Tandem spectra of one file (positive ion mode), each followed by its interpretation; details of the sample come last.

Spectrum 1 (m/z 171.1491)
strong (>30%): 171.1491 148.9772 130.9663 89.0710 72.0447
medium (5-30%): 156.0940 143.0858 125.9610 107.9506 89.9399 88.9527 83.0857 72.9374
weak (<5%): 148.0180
Ion formula probably C9H19N2O+. RT = 261 s

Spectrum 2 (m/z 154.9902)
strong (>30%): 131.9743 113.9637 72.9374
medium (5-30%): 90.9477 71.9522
Likely inorganic or metal-containing ion. RT = 235 s

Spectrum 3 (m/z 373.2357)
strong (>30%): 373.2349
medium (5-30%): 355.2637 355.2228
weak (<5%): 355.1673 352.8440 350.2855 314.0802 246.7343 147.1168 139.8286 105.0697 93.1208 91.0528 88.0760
The ion is C21H34NaO4+. This scan alone may not settle the call. RT = 229 s

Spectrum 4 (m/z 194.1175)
strong (>30%): 194.1175 [C11H16NO2+ (precursor)] 135.0440 [C8H7O2+ loss of C3H9N]
medium (5-30%): 130.9888 112.9785 111.9683 71.9521 58.0656 [C3H8N+]
weak (<5%): 107.0491 [C7H7O+ loss of C4H9NO]
Likely formula C11H16NO2 ([M]+, ion C11H16NO2+). RT = 254 s.
Structure candidates for C11H16NO2 [M]+, most likely first: 48% (4-carboxyphenyl)methyl-trimethylazanium, C[N+](C)(C)Cc1ccc(C(=O)O)cc1; 3% (3-carboxyphenyl)methyl-trimethylazanium, C[N+](C)(C)Cc1cccc(C(=O)O)c1; 49% none of these

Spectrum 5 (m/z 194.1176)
strong (>30%): 194.1175 [C11H16NO2+ (precursor)] 135.0440 [C8H7O2+ loss of C3H9N]
medium (5-30%): 130.9890 112.9782 111.9685 71.9521 58.0656 [C3H8N+]
Likely formula C11H16NO2 ([M]+, ion C11H16NO2+). RT = 232 s.
Structure candidates for C11H16NO2 [M]+, most likely first: 48% (4-carboxyphenyl)methyl-trimethylazanium, C[N+](C)(C)Cc1ccc(C(=O)O)cc1; 3% (3-carboxyphenyl)methyl-trimethylazanium, C[N+](C)(C)Cc1cccc(C(=O)O)c1; 49% none of these

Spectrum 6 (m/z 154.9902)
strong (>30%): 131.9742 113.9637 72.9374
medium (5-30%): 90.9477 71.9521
Likely inorganic or metal-containing ion. RT = 252 s

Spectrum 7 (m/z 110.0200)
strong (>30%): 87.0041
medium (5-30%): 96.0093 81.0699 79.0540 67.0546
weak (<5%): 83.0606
Reads as magnesium adduct ion (MgC2H4N3O+). This scan alone may not settle the call. RT = 236 s

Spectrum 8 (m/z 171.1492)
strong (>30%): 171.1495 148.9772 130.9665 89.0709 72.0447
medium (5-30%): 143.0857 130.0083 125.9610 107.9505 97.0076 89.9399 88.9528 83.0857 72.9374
Ion formula probably C9H19N2O+. RT = 232 s

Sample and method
Organism or sample type: Rattus
Instrument: Q Exactive
Preparation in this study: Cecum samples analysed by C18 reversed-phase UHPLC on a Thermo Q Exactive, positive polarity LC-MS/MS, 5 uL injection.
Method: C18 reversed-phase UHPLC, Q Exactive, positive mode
Material: cecum
Study: SEED - Rat Cecum
